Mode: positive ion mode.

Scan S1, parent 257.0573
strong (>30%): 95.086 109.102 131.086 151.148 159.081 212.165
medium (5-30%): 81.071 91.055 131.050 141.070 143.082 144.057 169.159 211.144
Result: Losses from the precursor: H3PO4 to 159.081. Fragments with one fitting formula: 159.081 C11H11O+, 143.082 C6H11N2O2+, 131.086 C10H11+, 109.102 C8H13+, 95.086 C7H11+, 91.055 C7H7+, 81.071 C6H9+. Commonly read as 91.055 (benzyl or tropylium), though other structures fit. RT = 10.0 min

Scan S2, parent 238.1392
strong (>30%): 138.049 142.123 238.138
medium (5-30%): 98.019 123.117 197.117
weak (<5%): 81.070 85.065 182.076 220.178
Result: Fragments with one fitting formula: 123.117 C9H15+. RT = 10.0 min

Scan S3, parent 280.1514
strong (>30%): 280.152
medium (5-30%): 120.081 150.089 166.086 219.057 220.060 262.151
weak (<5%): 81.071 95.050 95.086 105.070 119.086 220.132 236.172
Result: Losses from the precursor: C2H4O2 to 220.132. Fragments with one fitting formula: 95.086 C7H11+, 95.050 C6H7O+, 81.071 C6H9+. RT = 10.0 min

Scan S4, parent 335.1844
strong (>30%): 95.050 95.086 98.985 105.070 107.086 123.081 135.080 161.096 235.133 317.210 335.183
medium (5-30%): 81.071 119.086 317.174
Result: Tentative formulas, best first: C14H28ClN4O3+ 0.14. Losses from the precursor: H2O to 317.174. Fragments with one fitting formula: 161.096 C11H13O+, 135.080 C9H11O+, 123.081 C8H11O+, 119.086 C9H11+, 107.086 C8H11+, 105.070 C8H9+, 95.086 C7H11+, 95.050 C6H7O+, 81.071 C6H9+. RT = 10.0 min

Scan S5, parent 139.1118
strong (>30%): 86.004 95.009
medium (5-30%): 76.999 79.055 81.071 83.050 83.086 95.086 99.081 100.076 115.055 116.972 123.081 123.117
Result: Ion formula C9H15O+; adduct and structure open. Some main peaks are unassigned, so the spectrum may be mixed. RT = 10.0 min

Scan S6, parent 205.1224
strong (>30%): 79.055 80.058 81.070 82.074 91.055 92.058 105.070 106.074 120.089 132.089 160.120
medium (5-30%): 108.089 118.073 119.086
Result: Tentative composition C13H17O2+. Some main peaks are unassigned, so the spectrum may be mixed. RT = 10.1 min

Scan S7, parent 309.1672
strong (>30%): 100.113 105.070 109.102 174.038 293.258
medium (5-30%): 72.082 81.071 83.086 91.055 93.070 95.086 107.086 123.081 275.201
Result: Tentative composition C15H26NaO5+. Another ion of the same compound would help confirm this. RT = 10.1 min.
Peaks:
- 81.071: C6H9+
- 83.086: C6H11+
- 91.055: C7H7+
- 93.070: C7H9+
- 95.086: C7H11+
- 105.070: C8H9+
- 107.086: C8H11+
- 109.102: C8H13+
- 123.081: C8H11O+

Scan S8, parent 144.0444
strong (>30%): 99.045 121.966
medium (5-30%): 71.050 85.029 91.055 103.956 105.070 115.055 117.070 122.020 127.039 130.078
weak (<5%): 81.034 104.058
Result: Tentative composition C9H6NO+. Another ion of the same compound would help confirm this. Some main peaks are unassigned, so the spectrum may be mixed. RT = 10.1 min

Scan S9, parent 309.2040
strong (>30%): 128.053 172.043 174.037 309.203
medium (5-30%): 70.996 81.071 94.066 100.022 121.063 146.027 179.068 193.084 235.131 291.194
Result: Tentative composition C16H30NaO4+. A better scan would help confirm this. RT = 10.1 min

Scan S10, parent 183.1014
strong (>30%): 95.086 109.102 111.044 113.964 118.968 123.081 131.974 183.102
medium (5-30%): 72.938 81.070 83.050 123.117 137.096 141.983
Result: Ion C10H15O3+, likely [M+H]+ of C10H14O3; structure open. RT = 10.1 min.
Peaks:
- 81.070: C6H9+
- 83.050: C5H7O+
- 95.086: C7H11+ loss of C3H4O3
- 109.102: C8H13+ loss of C2H2O3
- 111.044: C6H7O2+ loss of C4H8O
- 123.081: C8H11O+ loss of C2H4O2
- 137.096: C9H13O+ loss of CH2O2
- 183.102: precursor

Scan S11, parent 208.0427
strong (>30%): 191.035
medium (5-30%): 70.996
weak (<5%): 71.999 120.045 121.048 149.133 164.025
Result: Tentative composition C10H10NO2S+. Some main peaks are unassigned, so the spectrum may be mixed. RT = 10.2 min

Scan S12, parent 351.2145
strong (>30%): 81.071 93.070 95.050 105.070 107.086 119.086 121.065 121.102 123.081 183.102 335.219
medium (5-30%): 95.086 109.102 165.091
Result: Ion C18H32NaO5+, likely [M+Na]+ of C18H32O5; structure open. A better scan would help confirm this. RT = 10.2 min.
Peaks:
- 81.071: C6H9+
- 93.070: C7H9+
- 95.050: C6H7O+
- 95.086: C7H11+
- 105.070: C8H9+
- 107.086: C8H11+
- 109.102: C8H13+
- 119.086: C9H11+
- 121.065: C8H9O+
- 121.102: C9H13+
- 123.081: C8H11O+
- 165.091: C10H13O2+
- 183.102: C10H15O3+

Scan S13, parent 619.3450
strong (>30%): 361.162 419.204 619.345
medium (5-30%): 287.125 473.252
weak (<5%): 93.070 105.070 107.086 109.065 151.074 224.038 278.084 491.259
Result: Ion C32H52NaO10+, likely [M+Na]+ of C32H52O10; structure open. RT = 10.2 min.
Peaks:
- 287.125: C15H20NaO4+
- 361.162: C18H26NaO6+
- 419.204: C21H32NaO7+
- 473.252: C25H38NaO7+
- 619.345: precursor

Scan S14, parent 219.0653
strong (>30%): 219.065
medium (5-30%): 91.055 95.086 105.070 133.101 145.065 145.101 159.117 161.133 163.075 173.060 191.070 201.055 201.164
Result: Ion C12H11O4+, likely [M+H]+ of C12H10O4; structure open. RT = 10.2 min.
Structure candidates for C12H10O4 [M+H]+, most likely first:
- 11% Orthosporinin, CC=Cc1cc2cc(O)cc(O)c2c(=O)o1
- 89% not listed
Peaks:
- 91.055: C7H7+
- 105.070: C8H9+
- 145.065: C10H9O+ loss of C2H2O3
- 163.075: C10H11O2+ loss of C2O2
- 173.060: C11H9O2+ loss of CH2O2
- 191.070: C11H11O3+ loss of CO
- 201.055: C12H9O3+ loss of H2O
- 219.065: precursor

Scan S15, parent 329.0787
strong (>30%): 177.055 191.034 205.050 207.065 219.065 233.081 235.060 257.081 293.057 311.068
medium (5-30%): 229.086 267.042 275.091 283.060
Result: Tentatively Peyroisocoumarin A, COc1cc(O)c2c(=O)oc(CC(O)C(Cl)C(C)O)cc2c1 or a related isomer (C15H17ClO6, [M+H]+). RT = 10.2 min.
Structure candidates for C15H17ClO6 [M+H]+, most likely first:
- 41% Peyroisocoumarin A, COc1cc(O)c2c(=O)oc(CC(O)C(Cl)C(C)O)cc2c1
- 3% COc1cc(O)c2c(=O)oc(CC(O)CC(O)CCl)cc2c1 (in silico)
- 56% not listed
Peaks:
- 177.055: C10H9O3+
- 191.034: C10H7O4+
- 205.050: C11H9O4+
- 207.065: C11H11O4+
- 219.065: C12H11O4+
- 229.086: C14H13O3+ loss of CH5ClO3
- 233.081: C13H13O4+ loss of C2H5ClO2
- 235.060: C12H11O5+ loss of C3H7ClO
- 257.081: C15H13O4+ loss of H5ClO2
- 267.042: C13H12ClO4+ loss of C2H6O2
- 275.091: C15H15O5+ loss of H3ClO
- 293.057: C15H14ClO4+ loss of 2 H2O
- 311.068: C15H16ClO5+ loss of H2O

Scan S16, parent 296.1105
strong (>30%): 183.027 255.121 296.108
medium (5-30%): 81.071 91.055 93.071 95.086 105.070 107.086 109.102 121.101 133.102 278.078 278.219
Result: Fragments with one fitting formula: 109.102 C8H13+, 107.086 C8H11+, 105.070 C8H9+, 95.086 C7H11+, 93.071 C7H9+, 91.055 C7H7+. RT = 10.2 min

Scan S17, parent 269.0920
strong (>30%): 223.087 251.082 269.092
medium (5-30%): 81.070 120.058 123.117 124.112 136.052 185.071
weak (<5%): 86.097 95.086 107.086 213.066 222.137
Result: Tentatively 4-oxo-4-(9H-pyrido[3,4-b]indol-1-yl)butanoic acid, O=C(O)CCC(=O)c1nccc2c1[nH]c1ccccc12 (C15H12N2O3, [M+H]+). RT = 10.2 min.
Structure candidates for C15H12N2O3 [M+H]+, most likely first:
- 50% 4-oxo-4-(9H-pyrido[3,4-b]indol-1-yl)butanoic acid, O=C(O)CCC(=O)c1nccc2c1[nH]c1ccccc12
- 50% not listed
Peaks:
- 120.058: C8H8O+•
- 185.071: C11H9N2O+ loss of C4H4O2
- 223.087: C14H11N2O+ loss of CH2O2
- 251.082: C15H11N2O2+ loss of H2O
- 269.092: precursor

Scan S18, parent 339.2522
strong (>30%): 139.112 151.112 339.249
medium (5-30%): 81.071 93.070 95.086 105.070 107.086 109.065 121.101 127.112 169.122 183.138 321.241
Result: Fragments with one fitting formula: 169.122 C10H17O2+, 151.112 C10H15O+, 139.112 C9H15O+, 127.112 C8H15O+, 121.101 C9H13+, 109.065 C7H9O+, 107.086 C8H11+, 105.070 C8H9+, 95.086 C7H11+, 93.070 C7H9+, 81.071 C6H9+. RT = 10.3 min

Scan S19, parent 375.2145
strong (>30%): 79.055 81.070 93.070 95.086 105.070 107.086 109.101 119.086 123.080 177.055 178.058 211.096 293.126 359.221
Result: Fragments with one fitting formula: 123.080 C8H11O+, 119.086 C9H11+, 109.101 C8H13+, 107.086 C8H11+, 105.070 C8H9+, 95.086 C7H11+, 93.070 C7H9+, 81.070 C6H9+, 79.055 C6H7+. RT = 10.3 min

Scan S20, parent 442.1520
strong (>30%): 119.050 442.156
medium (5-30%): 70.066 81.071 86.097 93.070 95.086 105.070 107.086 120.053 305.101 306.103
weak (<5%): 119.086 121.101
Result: Fragments with one fitting formula: 121.101 C9H13+, 119.086 C9H11+, 107.086 C8H11+, 105.070 C8H9+, 95.086 C7H11+, 93.070 C7H9+, 86.097 C5H12N+, 81.071 C6H9+, 70.066 C4H8N+. RT = 10.3 min

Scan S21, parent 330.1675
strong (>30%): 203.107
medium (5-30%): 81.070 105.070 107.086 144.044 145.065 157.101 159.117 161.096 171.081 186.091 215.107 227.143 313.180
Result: Ion C17H25NNaO4+, likely [M+Na]+ of C17H25NO4; structure open. Another ion of the same compound would help confirm this. RT = 10.3 min.
Peaks:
- 81.070: C6H9+
- 105.070: C8H9+
- 107.086: C8H11+
- 144.044: C9H6NO+
- 145.065: C10H9O+
- 157.101: C12H13+
- 159.117: C12H15+
- 161.096: C11H13O+
- 171.081: C12H11O+
- 186.091: C12H12NO+
- 203.107: C13H15O2+
- 215.107: C14H15O2+
- 227.143: C16H19O+

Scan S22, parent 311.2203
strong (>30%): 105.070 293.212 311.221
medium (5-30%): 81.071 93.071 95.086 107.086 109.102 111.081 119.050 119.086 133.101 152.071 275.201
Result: Losses from the precursor: H2O to 293.212, 2 H2O to 275.201. Fragments with one fitting formula: 133.101 C10H13+, 119.086 C9H11+, 111.081 C7H11O+, 109.102 C8H13+, 107.086 C8H11+, 105.070 C8H9+, 95.086 C7H11+, 93.071 C7H9+, 81.071 C6H9+. RT = 10.3 min

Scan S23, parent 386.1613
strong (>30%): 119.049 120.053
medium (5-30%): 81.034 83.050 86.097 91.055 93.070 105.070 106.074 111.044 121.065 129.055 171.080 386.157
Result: Tentative composition C22H20N5O2+. RT = 10.3 min.
Peaks:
- 81.034: C5H5O+
- 83.050: C5H7O+
- 91.055: C7H7+
- 93.070: C7H9+
- 105.070: C8H9+
- 111.044: C6H7O2+
- 119.049: C8H7O+
- 121.065: C8H9O+
- 171.080: C12H11O+

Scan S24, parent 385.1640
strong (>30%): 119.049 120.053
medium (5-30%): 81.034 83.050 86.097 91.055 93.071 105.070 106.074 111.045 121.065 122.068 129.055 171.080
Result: Ion C22H25O6+, likely [M+H]+ of C22H24O6; structure open. A better scan would help confirm this. RT = 10.3 min.
Peaks:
- 81.034: C5H5O+
- 83.050: C5H7O+
- 91.055: C7H7+
- 93.071: C7H9+
- 105.070: C8H9+
- 111.045: C6H7O2+
- 119.049: C8H7O+
- 121.065: C8H9O+
- 129.055: C6H9O3+
- 171.080: C12H11O+

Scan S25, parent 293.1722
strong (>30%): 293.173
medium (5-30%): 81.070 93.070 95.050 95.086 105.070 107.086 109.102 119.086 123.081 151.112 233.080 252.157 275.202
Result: Fragments with one fitting formula: 151.112 C10H15O+, 123.081 C8H11O+, 109.102 C8H13+, 107.086 C8H11+, 95.086 C7H11+, 95.050 C6H7O+, 93.070 C7H9+, 81.070 C6H9+. RT = 10.3 min

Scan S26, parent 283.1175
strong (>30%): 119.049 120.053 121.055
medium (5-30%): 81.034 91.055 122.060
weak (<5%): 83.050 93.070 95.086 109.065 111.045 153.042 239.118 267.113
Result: Ion C14H19O6+, likely [M+H]+ of C14H18O6; structure open. RT = 10.3 min.
Peaks:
- 81.034: C5H5O+
- 83.050: C5H7O+
- 91.055: C7H7+
- 93.070: C7H9+
- 109.065: C7H9O+
- 111.045: C6H7O2+
- 119.049: C8H7O+

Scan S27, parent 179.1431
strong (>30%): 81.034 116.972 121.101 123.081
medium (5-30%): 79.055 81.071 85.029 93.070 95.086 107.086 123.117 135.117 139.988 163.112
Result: Ion formula C12H19O+; adduct and structure open. RT = 10.4 min.
Peaks:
- 79.055: C6H7+
- 81.034: C5H5O+ loss of C7H14
- 81.071: C6H9+ loss of C6H10O
- 93.070: C7H9+ loss of C5H10O
- 95.086: C7H11+ loss of C5H8O
- 107.086: C8H11+ loss of C4H8O
- 121.101: C9H13+ loss of C3H6O
- 123.081: C8H11O+ loss of C4H8
- 123.117: C9H15+ loss of C3H4O
- 135.117: C10H15+ loss of C2H4O
- 163.112: C11H15O+ loss of CH4

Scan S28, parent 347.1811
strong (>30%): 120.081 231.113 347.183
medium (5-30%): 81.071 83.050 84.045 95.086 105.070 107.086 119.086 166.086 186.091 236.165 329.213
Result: Tentative formulas, best first: C15H27N2O7+ 0.63. Top candidate: [M+H]+ of C15H26N2O7. Assuming C15H27N2O7+: fragment formulas: 236.165 C14H22NO2+, 231.113 C13H15N2O2+, 186.091 C12H12NO+, 166.086 C9H12NO2+, 120.081 C8H10N+, 119.086 C9H11+, 107.086 C8H11+, 105.070 C8H9+, 95.086 C7H11+, 84.045 C4H6NO+, 83.050 C5H7O+, 81.071 C6H9+. RT = 10.4 min

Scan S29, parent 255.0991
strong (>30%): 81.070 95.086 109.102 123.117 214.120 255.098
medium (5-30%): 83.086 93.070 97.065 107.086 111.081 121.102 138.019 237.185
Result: Tentative formulas, best first: C9H20O6P+ 0.53. Top candidate: [M+H]+ of C9H19O6P. Assuming C9H20O6P+: main product ions: 123.117 C9H15+, 121.102 C9H13+, 111.081 C7H11O+, 109.102 C8H13+, 107.086 C8H11+, 97.065 C6H9O+, 95.086 C7H11+, 93.070 C7H9+, 83.086 C6H11+, 81.070 C6H9+. RT = 10.4 min

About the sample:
Source given for the study: Streptomyces
Acquired on: Q Exactive
Extract: methanol
Data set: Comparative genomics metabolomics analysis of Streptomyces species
